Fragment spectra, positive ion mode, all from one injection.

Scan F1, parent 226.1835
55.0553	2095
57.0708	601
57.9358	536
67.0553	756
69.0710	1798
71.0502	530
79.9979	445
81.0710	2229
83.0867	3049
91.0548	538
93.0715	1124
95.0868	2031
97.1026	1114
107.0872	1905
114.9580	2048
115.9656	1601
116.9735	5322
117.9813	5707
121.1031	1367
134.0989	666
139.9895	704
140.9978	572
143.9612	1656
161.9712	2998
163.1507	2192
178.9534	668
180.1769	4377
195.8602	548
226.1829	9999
Losses from the precursor: CH2O2 to 180.1769. Small ions: 97.1026 C7H13+. Formula: undetermined. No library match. Observed at 5.6 min.

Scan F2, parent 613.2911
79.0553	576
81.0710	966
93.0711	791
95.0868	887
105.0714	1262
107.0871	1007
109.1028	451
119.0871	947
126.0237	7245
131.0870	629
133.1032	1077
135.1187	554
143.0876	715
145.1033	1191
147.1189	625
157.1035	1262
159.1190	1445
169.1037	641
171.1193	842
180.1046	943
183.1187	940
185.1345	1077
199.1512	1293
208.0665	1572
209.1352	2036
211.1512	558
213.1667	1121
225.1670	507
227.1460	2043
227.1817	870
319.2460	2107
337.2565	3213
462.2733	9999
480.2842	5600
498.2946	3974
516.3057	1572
Small ions: 95.0868 C7H11+, 93.0711 C7H9+, 81.0710 C6H9+, 79.0553 C6H7+. Formula: undetermined. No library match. Observed at 5.6 min.

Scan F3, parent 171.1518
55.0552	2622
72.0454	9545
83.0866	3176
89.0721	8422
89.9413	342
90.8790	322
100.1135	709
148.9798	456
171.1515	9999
Small ions: 100.1135 C6H14N+, 89.0721 C3H9N2O+, 83.0866 C6H11+, 72.0454 C3H6NO+, 55.0552 C4H7+. Formula: undetermined. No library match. Observed at 5.6 min.

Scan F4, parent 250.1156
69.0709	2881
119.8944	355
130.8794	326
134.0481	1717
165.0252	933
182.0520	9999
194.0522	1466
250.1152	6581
Losses from the precursor: C4H8 to 194.0522, C5H8 to 182.0520. Small ions: 69.0709 C5H9+. Formula: undetermined. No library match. Observed at 5.6 min.

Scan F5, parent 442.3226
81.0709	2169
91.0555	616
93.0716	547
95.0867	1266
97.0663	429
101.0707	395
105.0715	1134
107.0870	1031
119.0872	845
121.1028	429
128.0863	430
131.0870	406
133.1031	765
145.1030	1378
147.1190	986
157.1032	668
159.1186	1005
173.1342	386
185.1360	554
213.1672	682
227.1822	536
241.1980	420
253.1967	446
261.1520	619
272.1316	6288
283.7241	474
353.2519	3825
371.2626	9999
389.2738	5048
Small ions: 95.0867 C7H11+, 91.0555 C7H7+, 81.0709 C6H9+. Formula: undetermined. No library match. Observed at 5.6 min.

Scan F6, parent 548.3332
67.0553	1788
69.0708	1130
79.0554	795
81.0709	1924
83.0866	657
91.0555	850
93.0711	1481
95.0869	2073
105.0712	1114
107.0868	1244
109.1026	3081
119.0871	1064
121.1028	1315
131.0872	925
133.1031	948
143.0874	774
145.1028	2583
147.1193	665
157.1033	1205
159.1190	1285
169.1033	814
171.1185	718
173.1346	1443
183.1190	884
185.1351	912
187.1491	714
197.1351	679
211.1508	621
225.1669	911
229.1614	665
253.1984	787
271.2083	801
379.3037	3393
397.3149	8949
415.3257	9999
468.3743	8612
Losses from the precursor: SO3 to 468.3743. Small ions: 107.0868 C8H11+, 95.0869 C7H11+, 93.0711 C7H9+, 83.0866 C6H11+, 81.0709 C6H9+, 79.0554 C6H7+, 69.0708 C5H9+, 67.0553 C5H7+. Formula: undetermined. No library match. Observed at 5.6 min.

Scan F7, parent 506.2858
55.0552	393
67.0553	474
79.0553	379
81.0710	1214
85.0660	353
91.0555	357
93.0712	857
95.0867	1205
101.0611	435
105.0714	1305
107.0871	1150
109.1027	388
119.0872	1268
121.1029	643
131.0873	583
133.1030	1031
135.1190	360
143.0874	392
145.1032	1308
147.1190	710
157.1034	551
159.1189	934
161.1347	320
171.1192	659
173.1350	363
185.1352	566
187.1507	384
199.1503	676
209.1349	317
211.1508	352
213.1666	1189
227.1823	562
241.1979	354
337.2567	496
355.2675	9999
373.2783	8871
Small ions: 95.0867 C7H11+, 93.0712 C7H9+, 81.0710 C6H9+. Formula: undetermined. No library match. Observed at 5.6 min.

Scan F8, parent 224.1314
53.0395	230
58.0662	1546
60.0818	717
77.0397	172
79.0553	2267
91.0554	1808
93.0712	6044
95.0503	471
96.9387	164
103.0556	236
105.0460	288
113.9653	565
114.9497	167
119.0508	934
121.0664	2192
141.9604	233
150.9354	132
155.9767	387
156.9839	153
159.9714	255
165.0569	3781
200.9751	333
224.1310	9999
Losses from the precursor: C3H9N to 165.0569. Small ions: 93.0712 C7H9+, 60.0818 C3H10N+, 58.0662 C3H8N+. Candidate ion formulas, none certain: C9H22NO3S+ (score 0.30, explains 67%). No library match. Observed at 5.7 min.

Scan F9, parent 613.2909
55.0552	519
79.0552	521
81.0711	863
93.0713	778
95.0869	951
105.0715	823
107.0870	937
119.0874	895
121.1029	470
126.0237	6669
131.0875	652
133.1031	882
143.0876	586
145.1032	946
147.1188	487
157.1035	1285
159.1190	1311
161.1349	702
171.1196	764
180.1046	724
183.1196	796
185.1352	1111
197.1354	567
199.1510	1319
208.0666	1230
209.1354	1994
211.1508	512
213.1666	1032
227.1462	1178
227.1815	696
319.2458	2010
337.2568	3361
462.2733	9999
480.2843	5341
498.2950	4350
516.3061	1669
Small ions: 95.0869 C7H11+, 81.0711 C6H9+, 79.0552 C6H7+, 55.0552 C4H7+. Formula: undetermined. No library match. Observed at 5.7 min.

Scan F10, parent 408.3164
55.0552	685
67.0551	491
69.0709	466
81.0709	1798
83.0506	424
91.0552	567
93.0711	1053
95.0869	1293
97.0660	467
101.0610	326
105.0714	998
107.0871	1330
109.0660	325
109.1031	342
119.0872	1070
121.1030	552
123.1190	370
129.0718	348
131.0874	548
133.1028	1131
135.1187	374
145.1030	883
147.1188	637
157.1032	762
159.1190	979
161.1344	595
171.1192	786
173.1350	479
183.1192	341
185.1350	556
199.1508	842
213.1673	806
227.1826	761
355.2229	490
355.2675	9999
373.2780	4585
Losses from the precursor: H2O + NH3 to 373.2780. Small ions: 95.0869 C7H11+, 93.0711 C7H9+, 91.0552 C7H7+, 81.0709 C6H9+, 55.0552 C4H7+. Formula: undetermined. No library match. Observed at 5.7 min.

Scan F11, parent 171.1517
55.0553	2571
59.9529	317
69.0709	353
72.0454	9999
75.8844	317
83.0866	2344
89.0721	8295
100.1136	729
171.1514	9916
Small ions: 89.0721 C3H9N2O+, 83.0866 C6H11+, 72.0454 C3H6NO+, 55.0553 C4H7+. Formula: undetermined. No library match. Observed at 5.7 min.

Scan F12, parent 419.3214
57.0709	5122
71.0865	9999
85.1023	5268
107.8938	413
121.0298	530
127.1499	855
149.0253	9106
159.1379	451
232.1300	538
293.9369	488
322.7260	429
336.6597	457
Small ions: 85.1023 C6H13+, 71.0865 C5H11+, 57.0709 C4H9+. Formula: undetermined. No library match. Observed at 5.7 min.

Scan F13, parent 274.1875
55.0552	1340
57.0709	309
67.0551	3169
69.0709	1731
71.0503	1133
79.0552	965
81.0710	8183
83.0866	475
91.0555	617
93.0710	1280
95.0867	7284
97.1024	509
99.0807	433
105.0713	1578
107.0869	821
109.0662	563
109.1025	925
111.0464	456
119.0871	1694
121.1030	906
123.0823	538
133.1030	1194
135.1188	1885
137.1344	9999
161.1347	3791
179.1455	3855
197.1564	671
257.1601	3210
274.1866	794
Losses from the precursor: NH3 to 257.1601. Small ions: 71.0503 C4H7O+, 69.0709 C5H9+, 67.0551 C5H7+, 55.0552 C4H7+. Formula: undetermined. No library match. Observed at 5.7 min.

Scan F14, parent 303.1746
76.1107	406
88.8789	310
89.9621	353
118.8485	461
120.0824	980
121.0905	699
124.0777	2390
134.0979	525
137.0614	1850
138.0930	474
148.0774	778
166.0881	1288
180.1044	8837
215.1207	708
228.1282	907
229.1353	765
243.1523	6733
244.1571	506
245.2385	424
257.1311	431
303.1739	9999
Losses from the precursor: C2H4O2 to 243.1523. Candidate ion formulas, none certain: C14H27N2O3S+ (score 0.10, explains 46%). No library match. Observed at 5.7 min.

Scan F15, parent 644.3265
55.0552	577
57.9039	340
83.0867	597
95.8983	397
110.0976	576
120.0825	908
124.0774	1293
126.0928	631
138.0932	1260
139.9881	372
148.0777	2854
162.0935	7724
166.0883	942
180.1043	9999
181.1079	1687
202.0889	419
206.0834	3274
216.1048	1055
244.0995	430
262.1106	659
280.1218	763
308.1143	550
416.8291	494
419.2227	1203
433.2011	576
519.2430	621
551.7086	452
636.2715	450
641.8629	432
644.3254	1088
Small ions: 126.0928 C7H12NO+, 110.0976 C7H12N+, 83.0867 C6H11+, 55.0552 C4H7+. Formula: undetermined. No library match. Observed at 5.7 min.

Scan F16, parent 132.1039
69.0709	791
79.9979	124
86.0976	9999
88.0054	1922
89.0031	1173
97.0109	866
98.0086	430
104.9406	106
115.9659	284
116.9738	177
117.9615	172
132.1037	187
Losses from the precursor: CH2O2 to 86.0976. Small ions: 86.0976 C5H12N+, 69.0709 C5H9+. Often a marker: 86.0976 (leucine or isoleucine immonium); isomers are possible. Formula: undetermined. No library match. Observed at 5.7 min.

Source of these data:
Source: Mus musculus
Mass spectrometer: Q Exactive
Title: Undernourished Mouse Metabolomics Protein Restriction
